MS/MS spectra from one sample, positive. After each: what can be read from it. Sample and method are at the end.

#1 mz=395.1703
S (> 25 %): 395.1682 [C20H27O8+ precursor], 363.1428, 257.1176 [C16H17O3+], 317.1380 [C18H21O5+ loss of C2H6O3], 303.1220 [C17H19O5+ loss of C3H8O3], 229.1225 [C15H17O2+], 215.1068 [C14H15O2+], 285.1123 [C17H17O4+], 335.1487 [C18H23O6+ loss of C2H4O2], 345.1332 [C19H21O6+ loss of CH6O2]
Call: Ion C20H27O8+, likely [M+H]+ of C20H26O8; structure open. Elutes at 471 s.

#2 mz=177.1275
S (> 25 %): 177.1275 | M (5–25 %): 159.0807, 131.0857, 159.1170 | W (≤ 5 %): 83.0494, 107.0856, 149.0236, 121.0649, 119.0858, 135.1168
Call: Composition C12H17O+; not identified further. Elutes at 476 s.

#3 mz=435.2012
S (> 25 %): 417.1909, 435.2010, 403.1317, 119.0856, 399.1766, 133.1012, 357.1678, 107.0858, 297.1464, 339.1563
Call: Composition C23H31O8+; not identified further. Elutes at 450 s.

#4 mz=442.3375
S (> 25 %): 117.0911 [C6H13O2+], 175.1331 [C9H19O3+] | M (5–25 %): 233.1752 [C12H25O4+], 425.3119 [C21H45O8+ loss of NH3], 375.1443, 393.1560, 347.1496, 115.0754 [C6H11O2+], 407.1676, 315.1226
Call: Likely PPG (7), CC(O)COC(C)COC(C)COC(C)COC(C)COC(C)COC(C)CO or a close isomer (C21H44O8, [M+NH4]+). Class: Organooxygen compounds. Elutes at 424 s.
Ranked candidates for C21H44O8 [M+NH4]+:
  PPG (7), CC(O)COC(C)COC(C)COC(C)COC(C)COC(C)COC(C)CO, p=10%
  none of these, p=90%

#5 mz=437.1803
S (> 25 %): 437.1829 [C22H29O9+ precursor], 359.1495 [C20H23O6+ loss of C2H6O3], 405.1530 | M (5–25 %): 299.1266, 313.1430 [C19H21O4+], 327.1230 [C19H19O5+], 173.0964 [C12H13O+], 215.1071 [C14H15O2+], 159.0803 [C11H11O+], 419.2145
Call: Ion C22H29O9+, likely [M+H]+ of C22H28O9; structure open. Elutes at 456 s.

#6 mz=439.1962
S (> 25 %): 329.1386 [C19H21O5+], 301.1066, 343.1553 [C20H23O5+ loss of C2H8O4], 283.1330, 361.1262, 229.1227 [C15H17O2+], 241.1234 [C16H17O2+], 389.1594 [C21H25O7+ loss of CH6O2], 361.1658 [C20H25O6+ loss of C2H6O3], 301.1434 [C18H21O4+]
Call: Ion formula probably C22H31O9+. A better scan would help confirm this. Elutes at 423 s.

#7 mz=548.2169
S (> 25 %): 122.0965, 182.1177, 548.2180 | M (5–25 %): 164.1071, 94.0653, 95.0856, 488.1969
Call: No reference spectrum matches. Formula candidates: C24H40NO9P2+, score 0.45; C20H38NO16+, score 0.38. Small ions: 164.1071 C10H14NO+, 122.0965 C8H12N+, 95.0856 C7H11+, 94.0653 C6H8N+. Elutes at 471 s.

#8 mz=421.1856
S (> 25 %): 421.1852 [C22H29O8+ precursor], 343.1543 [C20H23O5+ loss of C2H6O3], 389.1618, 283.1326 [C18H19O3+], 403.1699 | M (5–25 %): 241.1234 [C16H17O2+], 255.1382 [C17H19O2+], 325.1427 [C20H21O4+ loss of C2H8O4], 119.0857 [C9H11+], 269.1178 [C17H17O3+]
Call: Ion C22H29O8+, likely [M+H]+ of C22H28O8; structure open. Elutes at 459 s.

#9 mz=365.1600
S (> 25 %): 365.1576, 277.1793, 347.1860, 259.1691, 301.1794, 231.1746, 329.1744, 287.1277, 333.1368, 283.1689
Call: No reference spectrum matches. Formula: undetermined. Elutes at 463 s.

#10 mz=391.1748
S (> 25 %): 391.1756 [C21H27O7+ precursor], 149.0235 [C8H5O3+], 313.1430 [C19H21O4+ loss of C2H6O3], 373.1627, 345.1705 [C20H25O5+ loss of CH2O2], 327.1592 [C20H23O4+ loss of CH2O2 + H2O] | M (5–25 %): 359.1510, 331.1545 [C19H23O5+ loss of C2H4O2], 285.1488 [C18H21O3+], 253.1235 [C17H17O2+]
Call: Ion C21H27O7+, likely [M+H]+ of C21H26O7; structure open. Elutes at 427 s.

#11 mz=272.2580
S (> 25 %): 272.2584 [C16H34NO2+ precursor] | M (5–25 %): 186.2218 [C12H28N+ loss of C4H6O2], 87.0442 [C4H7O2+] | W (≤ 5 %): 227.1640, 223.1335, 86.0603 [C4H8NO+], 205.1236, 237.1486, 132.1020 [C6H14NO2+], 255.1232
Call: Likely 3-carboxypropyl-decyl-dimethylazanium, CCCCCCCCCC[N+](C)(C)CCCC(=O)O or a close isomer (C16H34NO2, [M]+). Elutes at 470 s.
Ranked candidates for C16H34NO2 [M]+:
  3-carboxypropyl-decyl-dimethylazanium, CCCCCCCCCC[N+](C)(C)CCCC(=O)O, p=74%
  none of these, p=26%

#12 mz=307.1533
S (> 25 %): 307.1532 [C17H23O5+ precursor], 289.1795, 289.1433 [C17H21O4+ loss of H2O], 229.1225 [C15H17O2+ loss of C2H6O3], 187.1118 [C13H15O+], 247.1326 [C15H19O3+ loss of C2H4O2], 215.1067 [C14H15O2+ loss of C3H8O3], 271.1692, 261.1485 [C16H21O3+ loss of CH2O2], 247.0956
Call: Composition C17H23O5+; not identified further. Elutes at 439 s.

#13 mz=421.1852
S (> 25 %): 421.1864 [C22H29O8+ precursor], 403.1711, 343.1544 [C20H23O5+ loss of C2H6O3], 357.1701 [C21H25O5+ loss of CH2O2 + H2O], 283.1325 [C18H19O3+], 297.1482 [C19H21O3+], 325.1435 [C20H21O4+ loss of C2H8O4], 173.0964 [C12H13O+], 255.1382 [C17H19O2+], 389.1619
Call: Ion C22H29O8+, likely [M+H]+ of C22H28O8; structure open. Elutes at 432 s.

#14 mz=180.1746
S (> 25 %): 180.1748 [C12H22N+ precursor] | M (5–25 %): 134.1049, 97.9915, 107.0857 [C8H11+ loss of C4H11N], 81.0701 [C6H9+ loss of C6H13N], 95.0857 [C7H11+ loss of C5H11N], 116.0020, 93.0700 [C7H9+ loss of C5H13N], 121.1013 [C9H13+ loss of C3H9N] | W (≤ 5 %): 163.1483 [C12H19+ loss of NH3]
Call: Composition C12H22N+; not identified further. May be an in-source fragment. Elutes at 448 s.

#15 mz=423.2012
S (> 25 %): 345.1320, 299.1264, 285.1107, 345.1693 [C20H25O5+ loss of C2H6O3], 331.1195, 405.1953, 373.1645 [C21H25O6+ loss of CH6O2], 327.1581, 285.1469, 359.1867 [C21H27O5+ loss of CH2O2 + H2O]
Call: Ion C22H31O8+, likely [M+H]+ of C22H30O8; structure open. Elutes at 432 s.

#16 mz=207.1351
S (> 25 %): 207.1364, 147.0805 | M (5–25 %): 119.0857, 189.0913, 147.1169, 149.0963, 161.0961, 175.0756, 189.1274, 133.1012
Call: Composition C11H20NaO2+; not identified further. This ion alone may not settle the call. Elutes at 458 s.

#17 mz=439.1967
S (> 25 %): 329.1384 [C19H21O5+], 301.1433 [C18H21O4+], 361.1654 [C20H25O6+ loss of C2H6O3], 389.1616, 283.1329, 269.1174, 311.1278 [C19H19O4+], 347.1507, 109.0649 [C7H9O+], 301.1069
Call: Ion formula probably C22H31O9+. Elutes at 450 s.

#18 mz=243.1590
S (> 25 %): 243.1590 [C13H23O4+ precursor], 161.1326 [C12H17+ loss of CH6O4], 179.1431 [C12H19O+ loss of CH2O2 + H2O] | M (5–25 %): 189.1275 [C13H17O+ loss of 3 H2O], 95.0856 [C7H11+], 171.1169 [C13H15+ loss of H8O4], 119.0856 [C9H11+], 81.0701 [C6H9+], 133.1012 [C10H13+], 123.0804 [C8H11O+]
Call: Ion C13H23O4+, likely [M+H]+ of C13H22O4; structure open. Elutes at 472 s.

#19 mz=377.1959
S (> 25 %): 345.1411, 377.1966 [C21H29O6+ precursor], 359.1862 [C21H27O5+ loss of H2O], 317.1439, 285.1185, 299.1272 [C18H19O4+ loss of C3H10O2], 271.1324 [C17H19O3+], 313.1133, 299.1635 [C19H23O3+ loss of C2H6O3], 160.0760
Call: Ion C21H29O6+, likely [M+H]+ of C21H28O6; structure open. Elutes at 448 s.
Ranked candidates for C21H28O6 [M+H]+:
  picrasin B, COC1=C(C)C2CC(=O)OC3CC4C(C)CC(O)C(=O)C4(C)C(C1=O)C32C, p=8%
  12alpha-Hydroxy-13,18-dehydroparain, C=C1C(O)C(O)C2C3(C)C(=O)C(OC)=CC(C)C3CC3OC(=O)CC1C32C, p=3%
  none of these, p=89%

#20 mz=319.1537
S (> 25 %): 319.1535 [C18H23O5+ precursor], 301.1428 [C18H21O4+ loss of H2O], 301.1793, 259.1324 [C16H19O3+ loss of C2H4O2], 273.1486 [C17H21O3+ loss of CH2O2], 171.1171 [C13H15+], 241.1225 [C16H17O2+ loss of C2H6O3], 157.1013 [C12H13+], 213.1271 [C15H17O+] | M (5–25 %): 231.1380 [C15H19O2+ loss of C3H4O3]
Call: Ion C18H23O5+, likely [M+H]+ of C18H22O5; structure open. Elutes at 464 s.

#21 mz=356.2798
S (> 25 %): 356.2806 [C20H38NO4+ precursor] | M (5–25 %): 123.1169 [C9H15+], 140.1435 [C9H18N+], 81.0701 [C6H9+], 307.1178 | W (≤ 5 %): 321.1699, 84.0810 [C5H10N+], 307.1538, 339.1466, 247.0966
Call: Ion C20H38NO4+, likely [M+H]+ of C20H37NO4; structure open. Class: Fatty Acyls. A better scan would help confirm this. Elutes at 459 s.
Ranked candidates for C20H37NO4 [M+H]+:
  COC(=O)CCCCCCCCC(=O)OC1CC(C)(C)NC(C)(C)C1 (in silico), p=18%
  none of these, p=82%

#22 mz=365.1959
S (> 25 %): 277.1790, 347.1858 [C20H27O5+ loss of H2O], 259.1691 [C17H23O2+], 301.1793 [C19H25O3+ loss of CH2O2 + H2O], 365.1968 [C20H29O6+ precursor], 329.1747 [C20H25O4+ loss of 2 H2O], 287.1276 [C17H19O4+ loss of C3H10O2], 231.1745 [C16H23O+], 287.1636 [C18H23O3+ loss of C2H6O3], 333.1340
Call: Ion C20H29O6+, likely [M+H]+ of C20H28O6; structure open. Elutes at 461 s.

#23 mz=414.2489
S (> 25 %): 183.1018 [C10H15O3+], 165.0913 [C10H13O2+], 143.0705 [C7H11O3+], 201.1120 [C10H17O4+], 83.0494 [C5H7O+], 125.0599 [C7H9O2+], 95.0856 [C7H11+], 95.0493 [C6H7O+], 214.1440 [C11H20NO3+], 109.0650 [C7H9O+]
Call: Ion C21H36NO7+, likely [M+H]+ of C21H35NO7; structure open. Elutes at 419 s.

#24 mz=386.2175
S (> 25 %): 224.1648 [C13H22NO2+], 206.1542 [C13H20NO+] | M (5–25 %): 337.1278, 294.1700 [C16H24NO4+ loss of C3H8O3], 277.1067, 231.1018, 337.1645 [C18H25O6+ loss of CH7NO], 291.1225 [C16H19O5+ loss of C3H13NO2], 259.0963, 309.1325 [C16H21O6+ loss of C3H11NO]
Call: Ion C19H32NO7+, likely [M+H]+ of C19H31NO7; structure open. Elutes at 470 s.

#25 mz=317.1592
S (> 25 %): 243.1225 [C12H19O5+ loss of C3H6O2], 141.0547 [C7H9O3+], 187.0603 [C8H11O5+], 159.0655 [C7H11O4+], 257.1368 | M (5–25 %): 97.0649 [C6H9O+], 285.1315, 197.1171 [C11H17O3+], 99.0441 [C5H7O2+], 239.1251
Call: Ion C15H25O7+, likely [M+H]+ of C15H24O7; structure open. Elutes at 466 s.

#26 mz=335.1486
S (> 25 %): 335.1482 [C18H23O6+ precursor], 317.1749, 289.1433 [C17H21O4+ loss of CH2O2], 317.1383 [C18H21O5+ loss of H2O], 185.0962 [C13H13O+], 229.1226 [C15H17O2+], 257.1176 [C16H17O3+ loss of C2H6O3], 271.1690, 275.1280 [C16H19O4+ loss of C2H4O2], 215.1072 [C14H15O2+]
Call: Composition C18H23O6+; not identified further. Elutes at 431 s.

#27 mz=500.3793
S (> 25 %): 117.0911 [C6H13O2+], 175.1331 [C9H19O3+] | M (5–25 %): 233.1748 [C12H25O4+], 483.3527 [C24H51O9+ loss of NH3], 115.0755 [C6H11O2+], 447.3464 | W (≤ 5 %): 99.0805 [C6H11O+]
Call: Likely PPG (8), CC(O)COC(C)COC(C)COC(C)COC(C)COC(C)COC(C)COC(C)CO (C24H50O9, [M+NH4]+). Elutes at 463 s.
Ranked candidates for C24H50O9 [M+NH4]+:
  PPG (8), CC(O)COC(C)COC(C)COC(C)COC(C)COC(C)COC(C)COC(C)CO, p=75%
  OCCCOCCCOCCCOCCCOCCCOCCCOCCCOCCCO, p=5%
  CC(O)COC(C)COC(C)COC(C)COCC(C)OCC(C)OCC(C)OCC(C)O, p=4%
  none of these, p=16%

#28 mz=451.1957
S (> 25 %): 313.1430 [C19H21O4+], 119.0855 [C9H11+], 373.1677, 355.1540 [C21H23O5+ loss of C2H8O4], 433.1825, 109.0650 [C7H9O+], 327.1591 [C20H23O4+], 401.1622, 83.0495 [C5H7O+], 309.1476
Call: Ion C23H31O9+, likely [M+H]+ of C23H30O9; structure open. Elutes at 422 s.

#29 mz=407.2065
S (> 25 %): 329.1384 [C19H21O5+ loss of C3H10O2], 269.1172, 375.1423, 315.1223, 389.2020, 371.1863 [C22H27O5+ loss of 2 H2O], 407.2099 [C22H31O7+ precursor], 283.1325, 241.1223 [C16H17O2+], 287.1279 [C17H19O4+]
Call: Ion C22H31O7+, likely [M+H]+ of C22H30O7; structure open. Elutes at 446 s.

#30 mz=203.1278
S (> 25 %): 125.0962 [C8H13O+ loss of C2H6O3], 97.1013 [C7H13+], 203.1281 [C10H19O4+ precursor], 107.0856 [C8H11+ loss of C2H8O4] | M (5–25 %): 135.0805 [C9H11O+ loss of CH8O3], 83.0857 [C6H11+], 153.0912 [C9H13O2+ loss of CH6O2], 79.0545 [C6H7+], 93.0700 [C7H9+], 157.1225 [C9H17O2+ loss of CH2O2]
Call: Tentatively COC(=O)CCCCCCCC(=O)O or a related isomer (C10H18O4, [M+H]+). Elutes at 429 s.
Ranked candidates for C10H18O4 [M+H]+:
  COC(=O)CCCCCCCC(=O)O, p=39%
  Sebacic acid, O=C(O)CCCCCCCCC(=O)O, p=9%
  none of these, p=52%

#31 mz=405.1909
S (> 25 %): 405.1916 [C22H29O7+ precursor], 113.0234 [C5H5O3+], 387.1757, 345.1702 [C20H25O5+ loss of C2H4O2], 327.1593 [C20H23O4+ loss of C2H6O3], 267.1379 [C18H19O2+], 341.1758 [C21H25O4+ loss of CH2O2 + H2O] | M (5–25 %): 373.1229, 107.0857 [C8H11+], 313.1430 [C19H21O4+ loss of C3H8O3]
Call: Ion C22H29O7+, likely [M+H]+ of C22H28O7; structure open. Elutes at 472 s.

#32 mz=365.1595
S (> 25 %): 365.1589 [C19H25O7+ precursor], 287.1277 [C17H19O4+ loss of C2H6O3], 347.1487 [C19H23O6+ loss of H2O], 347.1862, 241.1225 [C16H17O2+], 227.1070 [C15H15O2+], 333.1337 [C18H21O6+ loss of CH4O], 301.1428 [C18H21O4+ loss of CH2O2 + H2O], 329.1748, 301.1789
Call: Ion C19H25O7+, likely [M+H]+ of C19H24O7; structure open. Elutes at 427 s.

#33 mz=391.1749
S (> 25 %): 391.1743 [C21H27O7+ precursor], 149.0235 [C8H5O3+], 359.1505 [C20H23O6+ loss of CH4O], 313.1425, 373.1612 | M (5–25 %): 373.2060, 285.1487 [C18H21O3+], 327.1584 [C20H23O4+ loss of CH2O2 + H2O], 355.1914, 271.1323 [C17H19O3+]
Call: Ion C21H27O7+, likely [M+H]+ of C21H26O7; structure open. Elutes at 459 s.

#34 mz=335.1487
S (> 25 %): 335.1478 [C18H23O6+ precursor], 317.1746, 215.1070 [C14H15O2+], 257.1177 [C16H17O3+ loss of C2H6O3], 275.1279 [C16H19O4+ loss of C2H4O2], 229.1225 [C15H17O2+], 173.0965 [C12H13O+], 303.1250, 289.1432 [C17H21O4+ loss of CH2O2], 289.1795
Call: Composition C18H23O6+; not identified further. Elutes at 460 s.

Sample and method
Source given for the study: environmental samples
Mass spectrometer: Q-Exactive
Study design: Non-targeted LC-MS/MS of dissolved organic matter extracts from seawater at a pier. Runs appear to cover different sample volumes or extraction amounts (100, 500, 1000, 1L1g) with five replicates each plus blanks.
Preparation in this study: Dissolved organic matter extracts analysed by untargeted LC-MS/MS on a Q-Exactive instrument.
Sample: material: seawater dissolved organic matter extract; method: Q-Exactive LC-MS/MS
Title: DOM Scripps Pier - 02162016
Tags: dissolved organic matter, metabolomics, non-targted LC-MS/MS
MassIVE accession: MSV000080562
